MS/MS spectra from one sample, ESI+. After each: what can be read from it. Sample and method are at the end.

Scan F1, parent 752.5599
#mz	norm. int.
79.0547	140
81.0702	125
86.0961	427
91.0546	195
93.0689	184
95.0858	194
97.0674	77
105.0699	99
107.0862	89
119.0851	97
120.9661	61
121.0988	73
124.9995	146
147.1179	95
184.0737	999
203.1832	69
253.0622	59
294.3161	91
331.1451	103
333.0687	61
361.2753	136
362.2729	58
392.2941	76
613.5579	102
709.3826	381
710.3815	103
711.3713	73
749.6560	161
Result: Best ion formula, uncertain: C43H79NO7P+. Class: Glycerophospholipids. Elutes at 6.7 min.

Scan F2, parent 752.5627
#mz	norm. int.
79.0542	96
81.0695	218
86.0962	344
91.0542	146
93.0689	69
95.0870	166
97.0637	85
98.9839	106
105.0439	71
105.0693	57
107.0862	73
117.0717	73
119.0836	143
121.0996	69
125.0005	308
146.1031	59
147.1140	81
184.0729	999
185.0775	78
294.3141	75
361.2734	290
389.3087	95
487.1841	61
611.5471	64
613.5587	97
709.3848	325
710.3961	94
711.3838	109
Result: Best ion formula, uncertain: C43H79NO7P+. A better scan would help confirm this. Elutes at 6.7 min.

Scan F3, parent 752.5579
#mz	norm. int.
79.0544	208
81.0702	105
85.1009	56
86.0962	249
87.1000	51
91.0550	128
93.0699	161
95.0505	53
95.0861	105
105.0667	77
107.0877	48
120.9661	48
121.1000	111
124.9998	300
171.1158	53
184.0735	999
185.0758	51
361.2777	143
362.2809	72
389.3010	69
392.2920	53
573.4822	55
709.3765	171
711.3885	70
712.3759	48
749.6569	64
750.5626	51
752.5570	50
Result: Best ion formula, uncertain: C43H79NO7P+. A better scan would help confirm this. Elutes at 6.8 min.

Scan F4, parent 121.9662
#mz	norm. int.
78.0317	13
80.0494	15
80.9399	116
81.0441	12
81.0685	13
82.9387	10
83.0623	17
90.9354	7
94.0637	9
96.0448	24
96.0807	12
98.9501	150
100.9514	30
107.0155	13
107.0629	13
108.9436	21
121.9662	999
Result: Reads as inorganic or metal-containing ion. Elutes at 7.1 min.

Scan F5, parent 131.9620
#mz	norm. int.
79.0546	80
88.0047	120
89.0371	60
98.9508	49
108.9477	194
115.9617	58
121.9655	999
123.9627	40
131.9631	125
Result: Reads as inorganic or metal-containing ion. Elutes at 7.1 min.

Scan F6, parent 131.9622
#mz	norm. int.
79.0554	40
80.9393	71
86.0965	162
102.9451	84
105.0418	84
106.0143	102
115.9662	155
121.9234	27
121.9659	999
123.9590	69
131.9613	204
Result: Reads as inorganic or metal-containing ion. Elutes at 7.1 min.

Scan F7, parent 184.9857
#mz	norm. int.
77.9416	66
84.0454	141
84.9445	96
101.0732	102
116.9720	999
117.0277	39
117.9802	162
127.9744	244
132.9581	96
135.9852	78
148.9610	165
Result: Reads as inorganic or metal-containing ion. Elutes at 7.2 min.

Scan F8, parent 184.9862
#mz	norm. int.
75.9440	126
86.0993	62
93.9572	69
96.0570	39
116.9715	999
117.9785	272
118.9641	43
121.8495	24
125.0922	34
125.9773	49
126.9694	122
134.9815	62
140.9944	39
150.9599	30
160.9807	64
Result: Reads as inorganic or metal-containing ion. Elutes at 7.2 min.

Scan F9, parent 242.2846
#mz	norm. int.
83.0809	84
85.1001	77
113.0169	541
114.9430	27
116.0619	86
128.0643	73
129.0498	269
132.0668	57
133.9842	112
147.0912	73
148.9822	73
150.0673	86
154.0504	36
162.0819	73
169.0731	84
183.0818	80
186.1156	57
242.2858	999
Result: No annotation. Elutes at 7.4 min.

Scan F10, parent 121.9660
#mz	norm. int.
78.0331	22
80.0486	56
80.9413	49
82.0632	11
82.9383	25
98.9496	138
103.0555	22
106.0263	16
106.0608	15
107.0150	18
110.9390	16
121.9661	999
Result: Reads as inorganic or metal-containing ion. Elutes at 7.7 min.

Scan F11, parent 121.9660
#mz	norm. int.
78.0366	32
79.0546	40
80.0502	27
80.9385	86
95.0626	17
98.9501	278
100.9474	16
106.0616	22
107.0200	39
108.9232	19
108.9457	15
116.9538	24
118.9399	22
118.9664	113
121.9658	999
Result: Reads as inorganic or metal-containing ion. Elutes at 7.7 min.

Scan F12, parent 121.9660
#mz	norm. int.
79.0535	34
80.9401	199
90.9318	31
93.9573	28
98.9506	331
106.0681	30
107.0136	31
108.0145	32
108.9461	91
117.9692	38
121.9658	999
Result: Reads as inorganic or metal-containing ion. Elutes at 7.7 min.

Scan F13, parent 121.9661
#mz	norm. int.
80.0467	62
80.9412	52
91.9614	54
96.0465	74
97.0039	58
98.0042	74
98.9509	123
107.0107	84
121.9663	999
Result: Reads as inorganic or metal-containing ion. A better scan would help confirm this. Elutes at 7.7 min.

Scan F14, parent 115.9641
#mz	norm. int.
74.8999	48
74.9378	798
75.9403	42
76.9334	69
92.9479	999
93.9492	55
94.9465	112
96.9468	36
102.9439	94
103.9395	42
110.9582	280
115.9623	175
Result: Reads as inorganic or metal-containing ion. Elutes at 7.7 min.

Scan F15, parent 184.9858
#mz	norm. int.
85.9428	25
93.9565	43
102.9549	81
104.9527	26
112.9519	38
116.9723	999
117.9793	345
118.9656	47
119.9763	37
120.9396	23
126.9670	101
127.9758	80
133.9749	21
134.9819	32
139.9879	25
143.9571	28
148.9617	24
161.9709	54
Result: Reads as inorganic or metal-containing ion. Elutes at 7.7 min.

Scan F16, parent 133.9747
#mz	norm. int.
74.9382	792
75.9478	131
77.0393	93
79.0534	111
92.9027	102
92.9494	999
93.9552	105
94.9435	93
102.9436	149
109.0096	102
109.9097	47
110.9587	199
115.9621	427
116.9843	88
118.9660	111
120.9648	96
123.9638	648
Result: Reads as inorganic or metal-containing ion. Elutes at 7.7 min.

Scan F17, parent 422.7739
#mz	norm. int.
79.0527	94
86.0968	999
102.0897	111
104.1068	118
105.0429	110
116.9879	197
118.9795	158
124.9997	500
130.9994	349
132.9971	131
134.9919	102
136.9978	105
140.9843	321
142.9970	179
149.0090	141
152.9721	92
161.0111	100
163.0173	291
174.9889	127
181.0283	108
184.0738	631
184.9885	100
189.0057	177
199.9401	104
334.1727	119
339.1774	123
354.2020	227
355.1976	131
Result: By mass alone: 142.9970 C5H3O5+, 104.1068 C5H14NO+, 86.0968 C5H12N+. Elutes at 7.7 min.

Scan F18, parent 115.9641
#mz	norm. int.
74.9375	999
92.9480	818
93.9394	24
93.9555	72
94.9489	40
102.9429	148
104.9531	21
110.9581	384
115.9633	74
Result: Reads as inorganic or metal-containing ion. Elutes at 7.8 min.

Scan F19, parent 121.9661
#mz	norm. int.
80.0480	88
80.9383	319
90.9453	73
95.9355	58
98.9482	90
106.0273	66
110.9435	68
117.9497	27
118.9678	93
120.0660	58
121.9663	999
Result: Reads as inorganic or metal-containing ion. Elutes at 7.8 min.

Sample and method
Acquired on: maXis
Study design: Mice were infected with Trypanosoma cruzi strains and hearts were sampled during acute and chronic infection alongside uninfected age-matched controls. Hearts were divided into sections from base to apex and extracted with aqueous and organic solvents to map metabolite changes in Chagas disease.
Run type: pooled QC
Study: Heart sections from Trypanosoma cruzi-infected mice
